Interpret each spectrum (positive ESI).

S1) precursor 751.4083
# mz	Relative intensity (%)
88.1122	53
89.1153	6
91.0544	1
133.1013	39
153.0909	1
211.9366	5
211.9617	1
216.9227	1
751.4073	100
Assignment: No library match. No confident formula. Low-mass fragments fit 133.1013 C10H13+, 88.1122 C5H14N+. RT 461 s.

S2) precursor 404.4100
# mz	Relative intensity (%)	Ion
57.0700	19	C4H9+
69.9399	4
71.0857	46	C5H11+
85.1013	46	C6H13+
89.0597	83
107.0703	100	C4H11O3+
138.0911	35
233.2070	4
247.2260	7	C14H31O3+
304.3588	21
Assignment: [M+NH4]+ of C24H50O3; a weak lead is 2-(2-icosoxyethoxy)ethanol, CCCCCCCCCCCCCCCCCCCCOCCOCCO or something close to it. RT 461 s.
Structure candidates for C24H50O3 [M+NH4]+, most likely first: 67% 2-(2-icosoxyethoxy)ethanol, CCCCCCCCCCCCCCCCCCCCOCCOCCO; 33% other

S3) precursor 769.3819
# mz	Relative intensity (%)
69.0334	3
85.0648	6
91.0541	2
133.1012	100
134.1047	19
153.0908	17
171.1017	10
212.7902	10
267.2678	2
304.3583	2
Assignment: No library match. No confident formula. Low-mass fragments fit 171.1017 C9H15O3+, 133.1012 C10H13+, 85.0648 C5H9O+. RT 461 s.

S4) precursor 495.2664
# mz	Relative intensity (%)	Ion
57.0701	3
327.0780	14	C18H16O4P+
383.1406	60	C22H24O4P+
439.2036	100	C26H32O4P+ loss of C4H8
495.2662	58	precursor
Assignment: Tentatively tris(4-tert-butylphenyl) phosphate, CC(C)(C)c1ccc(OP(=O)(Oc2ccc(C(C)(C)C)cc2)Oc2ccc(C(C)(C)C)cc2)cc1 (C30H39O4P, [M+H]+). Likely class: Organic phosphoric acids and derivatives. RT 463 s.
Structure candidates for C30H39O4P [M+H]+, most likely first: 53% tris(4-tert-butylphenyl) phosphate, CC(C)(C)c1ccc(OP(=O)(Oc2ccc(C(C)(C)C)cc2)Oc2ccc(C(C)(C)C)cc2)cc1; 9% Tris(tert-butylphenyl) phosphate, CC(C)(C)c1ccccc1OP(=O)(Oc1ccccc1C(C)(C)C)Oc1ccccc1C(C)(C)C; 6% tris[4-(2-methylpropyl)phenyl] phosphate, CC(C)Cc1ccc(OP(=O)(Oc2ccc(CC(C)C)cc2)Oc2ccc(CC(C)C)cc2)cc1; 32% other

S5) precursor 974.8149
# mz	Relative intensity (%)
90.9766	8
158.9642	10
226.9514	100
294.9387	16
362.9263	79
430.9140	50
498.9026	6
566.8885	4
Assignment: Probably not a sample metabolite as such: salt cluster ion, C14H10O24F6Na13+. This scan alone may not settle the call. RT 464 s.

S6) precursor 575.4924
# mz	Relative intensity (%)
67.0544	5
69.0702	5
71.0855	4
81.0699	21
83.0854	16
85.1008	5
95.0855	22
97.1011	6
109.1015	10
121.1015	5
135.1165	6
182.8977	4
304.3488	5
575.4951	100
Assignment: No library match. Ranked ion formulas (unconfirmed): C39H63N2O+ 0.10. Low-mass fragments fit 135.1165 C10H15+, 121.1015 C9H13+, 109.1015 C8H13+, 97.1011 C7H13+, 95.0855 C7H11+, 85.1008 C6H13+, 83.0854 C6H11+, 81.0699 C6H9+, 71.0855 C5H11+, 69.0702 C5H9+, 67.0544 C5H7+. RT 466 s.

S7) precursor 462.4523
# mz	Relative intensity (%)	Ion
57.0701	22	C4H9+
63.9712	4
71.0856	45	C5H11+
85.1012	48	C6H13+
89.0598	100
99.1166	13	C7H15+
106.9508	4
122.9247	13
133.0860	27
141.1640	6	C10H21+
151.0966	65	C6H15O4+
189.0770	3
291.2518	3
304.3538	6
Assignment: Likely formula C27H56O4 ([M+NH4]+, ion C27H60NO4+). RT 459 s.
Structure candidates for C27H56O4 [M+NH4]+, most likely first: 30% 2-[2-(2-henicosoxyethoxy)ethoxy]ethanol, CCCCCCCCCCCCCCCCCCCCCOCCOCCOCCO; 12% 1-[2-[2-(2-octoxyethoxy)ethoxy]ethoxy]tridecane, CCCCCCCCCCCCCOCCOCCOCCOCCCCCCCC; 3% CCCCCCCCCCCCOCCOCCOCCOCCCCCCCCC (in silico); 55% other

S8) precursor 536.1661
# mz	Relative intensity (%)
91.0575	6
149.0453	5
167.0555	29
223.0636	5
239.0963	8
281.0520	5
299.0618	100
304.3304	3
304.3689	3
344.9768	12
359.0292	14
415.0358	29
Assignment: Likely siloxane background ion. RT 461 s.

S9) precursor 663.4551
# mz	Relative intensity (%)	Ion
55.0271	3
439.2035	13	C26H32O4P+
495.2663	100	C30H40O4P+
551.3290	65	C34H48O4P+
607.3917	17	C38H56O4P+ loss of C4H8
Assignment: Likely Tris(2,4-di-tert-butylphenyl)phosphate, CC(C)(C)c1ccc(OP(=O)(Oc2ccc(C(C)(C)C)cc2C(C)(C)C)Oc2ccc(C(C)(C)C)cc2C(C)(C)C)c(C(C)(C)C)c1 or a close isomer (C42H63O4P, [M+H]+). RT 464 s.
Structure candidates for C42H63O4P [M+H]+, most likely first: 40% Tris(2,4-di-tert-butylphenyl)phosphate, CC(C)(C)c1ccc(OP(=O)(Oc2ccc(C(C)(C)C)cc2C(C)(C)C)Oc2ccc(C(C)(C)C)cc2C(C)(C)C)c(C(C)(C)C)c1; 4% tris(3,5-ditert-butylphenyl) phosphate, CC(C)(C)c1cc(OP(=O)(Oc2cc(C(C)(C)C)cc(C(C)(C)C)c2)Oc2cc(C(C)(C)C)cc(C(C)(C)C)c2)cc(C(C)(C)C)c1; 56% other

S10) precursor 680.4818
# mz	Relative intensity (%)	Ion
55.0274	2
439.2042	3
495.2664	59	C30H40O4P+
551.3292	100	C34H48O4P+
607.3918	61	C38H56O4P+ loss of C4H11N
663.4547	13	C42H64O4P+ loss of NH3
Assignment: Tentatively Tris(2,4-di-tert-butylphenyl)phosphate, CC(C)(C)c1ccc(OP(=O)(Oc2ccc(C(C)(C)C)cc2C(C)(C)C)Oc2ccc(C(C)(C)C)cc2C(C)(C)C)c(C(C)(C)C)c1 (C42H63O4P, [M+NH4]+). RT 462 s.
Structure candidates for C42H63O4P [M+NH4]+, most likely first: 70% Tris(2,4-di-tert-butylphenyl)phosphate, CC(C)(C)c1ccc(OP(=O)(Oc2ccc(C(C)(C)C)cc2C(C)(C)C)Oc2ccc(C(C)(C)C)cc2C(C)(C)C)c(C(C)(C)C)c1; 4% tris(3,5-ditert-butylphenyl) phosphate, CC(C)(C)c1cc(OP(=O)(Oc2cc(C(C)(C)C)cc(C(C)(C)C)c2)Oc2cc(C(C)(C)C)cc(C(C)(C)C)c2)cc(C(C)(C)C)c1; 26% other

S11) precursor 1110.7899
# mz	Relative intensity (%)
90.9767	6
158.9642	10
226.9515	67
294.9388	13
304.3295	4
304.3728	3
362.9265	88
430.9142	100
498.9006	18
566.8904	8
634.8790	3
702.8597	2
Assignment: Probably not a sample metabolite as such: salt cluster ion, C16H12O28F6Na15+. RT 465 s.

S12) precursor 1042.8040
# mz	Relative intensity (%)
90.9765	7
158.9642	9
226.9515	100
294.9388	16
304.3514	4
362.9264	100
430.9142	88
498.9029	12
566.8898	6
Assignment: Probably not a sample metabolite as such: salt cluster ion, C15H13O28F3Na15+. RT 465 s.

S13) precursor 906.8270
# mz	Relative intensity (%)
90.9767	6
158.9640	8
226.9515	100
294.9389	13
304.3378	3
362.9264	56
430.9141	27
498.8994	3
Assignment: Probably not a sample metabolite as such: salt cluster ion, C13H13O26Na14+. RT 464 s.

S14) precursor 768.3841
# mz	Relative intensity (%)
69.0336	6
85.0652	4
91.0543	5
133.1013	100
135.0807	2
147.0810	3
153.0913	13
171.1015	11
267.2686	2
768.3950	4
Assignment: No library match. No confident formula. Low-mass fragments fit 133.1013 C10H13+, 69.0336 C4H5O+. RT 461 s.

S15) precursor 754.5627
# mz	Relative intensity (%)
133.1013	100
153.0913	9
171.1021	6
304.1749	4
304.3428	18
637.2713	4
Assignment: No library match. Ranked ion formulas (unconfirmed): C46H76NO7+ 0.55. Top candidate: [M+H]+ of C46H75NO7. If C46H76NO7+: main product ions: 304.1749 C14H26NO6+, 171.1021 C9H15O3+, 153.0913 C9H13O2+, 133.1013 C10H13+. RT 459 s.

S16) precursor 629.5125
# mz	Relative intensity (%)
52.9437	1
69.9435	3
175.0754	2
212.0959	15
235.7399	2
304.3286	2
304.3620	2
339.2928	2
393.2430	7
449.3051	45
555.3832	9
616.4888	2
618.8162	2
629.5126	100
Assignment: Ion formula C38H70NaO5+; adduct and structure open. This ion alone may not settle the call. RT 467 s.

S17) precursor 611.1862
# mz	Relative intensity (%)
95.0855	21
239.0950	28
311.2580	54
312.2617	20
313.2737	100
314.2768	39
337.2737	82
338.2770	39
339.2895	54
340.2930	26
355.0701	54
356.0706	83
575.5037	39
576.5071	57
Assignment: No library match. No confident formula. Low-mass fragments fit 95.0855 C7H11+. RT 464 s.

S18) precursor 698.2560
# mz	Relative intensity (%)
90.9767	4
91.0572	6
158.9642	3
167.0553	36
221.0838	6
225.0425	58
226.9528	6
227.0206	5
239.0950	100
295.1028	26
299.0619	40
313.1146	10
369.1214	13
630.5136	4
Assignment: Likely siloxane background ion. RT 467 s.

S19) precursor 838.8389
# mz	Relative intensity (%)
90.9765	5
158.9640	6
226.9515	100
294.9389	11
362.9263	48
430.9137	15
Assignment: Probably not a sample metabolite as such: salt cluster ion, C12H8O20F6Na11+. RT 463 s.

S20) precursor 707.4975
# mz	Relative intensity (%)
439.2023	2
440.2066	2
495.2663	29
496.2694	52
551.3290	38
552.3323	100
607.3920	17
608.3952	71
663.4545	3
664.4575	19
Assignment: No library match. Ranked ion formulas (unconfirmed): C36H72N2O9P+ 0.09. RT 464 s.

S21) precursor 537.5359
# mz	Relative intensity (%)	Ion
281.2952	41	C18H37N2+
282.2791	100	C18H36NO+
299.3057	53	C18H39N2O+
537.5378	3	precursor
Assignment: Likely N-[2-(hexadecanoylamino)ethyl]hexadecanamide, CCCCCCCCCCCCCCCC(=O)NCCNC(=O)CCCCCCCCCCCCCCC or a close isomer (C34H68N2O2, [M+H]+). RT 465 s.
Structure candidates for C34H68N2O2 [M+H]+, most likely first: 73% N-[2-(hexadecanoylamino)ethyl]hexadecanamide, CCCCCCCCCCCCCCCC(=O)NCCNC(=O)CCCCCCCCCCCCCCC; 4% 2-hexyl-N-[2-(2-hexyldecanoylamino)ethyl]decanamide, CCCCCCCCC(CCCCCC)C(=O)NCCNC(=O)C(CCCCCC)CCCCCCCC; 23% other

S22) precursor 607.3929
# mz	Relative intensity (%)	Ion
55.0275	3
383.1394	3
439.2032	25	C26H32O4P+
495.2663	100	C30H40O4P+
551.3289	24	C34H48O4P+ loss of C4H8
Assignment: Likely formula C38H55O4P ([M+H]+, ion C38H56O4P+). RT 458 s.
Structure candidates for C38H55O4P [M+H]+, most likely first: 16% CC(C)(C)c1ccc(OP(=O)(Oc2ccc(C(C)(C)C)cc2C(C)(C)C)Oc2ccc(C(C)(C)C)cc2C(C)(C)C)cc1 (in silico); 4% (2-tert-butylphenyl) bis(2,4-ditert-butylphenyl) phosphate, CC(C)(C)c1ccc(OP(=O)(Oc2ccccc2C(C)(C)C)Oc2ccc(C(C)(C)C)cc2C(C)(C)C)c(C(C)(C)C)c1; 80% other

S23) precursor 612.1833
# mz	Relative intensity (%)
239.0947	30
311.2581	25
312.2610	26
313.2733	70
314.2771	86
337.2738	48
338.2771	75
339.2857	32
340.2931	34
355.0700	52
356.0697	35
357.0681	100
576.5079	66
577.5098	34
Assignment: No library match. No confident formula. RT 465 s.

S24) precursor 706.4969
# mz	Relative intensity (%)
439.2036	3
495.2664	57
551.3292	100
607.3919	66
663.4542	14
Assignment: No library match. Ranked ion formulas (unconfirmed): C44H69NO4P+ 0.12. RT 463 s.

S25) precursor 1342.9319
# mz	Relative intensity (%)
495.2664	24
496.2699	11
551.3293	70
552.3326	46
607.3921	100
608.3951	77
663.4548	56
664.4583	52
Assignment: Ion formula C84H130NO8P2+; adduct and structure open. This ion alone may not settle the call. Some main peaks are unassigned, so the spectrum may be mixed. RT 463 s.

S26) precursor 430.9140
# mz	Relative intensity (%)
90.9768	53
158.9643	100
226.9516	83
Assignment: Likely inorganic or metal-containing ion. RT 466 s.

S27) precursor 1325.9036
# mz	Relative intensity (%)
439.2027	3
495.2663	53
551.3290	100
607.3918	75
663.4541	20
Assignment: Ion formula C84H127O8P2+; adduct and structure open. This ion alone may not settle the call. Some main peaks are unassigned, so the spectrum may be mixed. RT 464 s.

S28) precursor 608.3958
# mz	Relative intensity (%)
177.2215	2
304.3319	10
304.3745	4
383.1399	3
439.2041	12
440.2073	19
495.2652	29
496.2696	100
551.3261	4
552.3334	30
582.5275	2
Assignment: Best ion formula, uncertain: C38H56O4P+. The selected precursor is its M+1 isotope peak. RT 459 s.

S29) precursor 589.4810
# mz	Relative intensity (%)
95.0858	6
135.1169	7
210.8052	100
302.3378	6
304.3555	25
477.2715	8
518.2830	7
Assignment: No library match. No confident formula. Low-mass fragments fit 135.1169 C10H15+, 95.0858 C7H11+. RT 466 s.

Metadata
Organism or sample type: Komagataella phaffii
Mass spectrometer: Q Exactive HF
Method: 2D HILIC-RP LC-MS/MS, positive mode, Q Exactive HF, data-dependent
Material: yeast cells lipid extract
Data set: Komagataella phaffii lipids 2D RP HILIC
Accession: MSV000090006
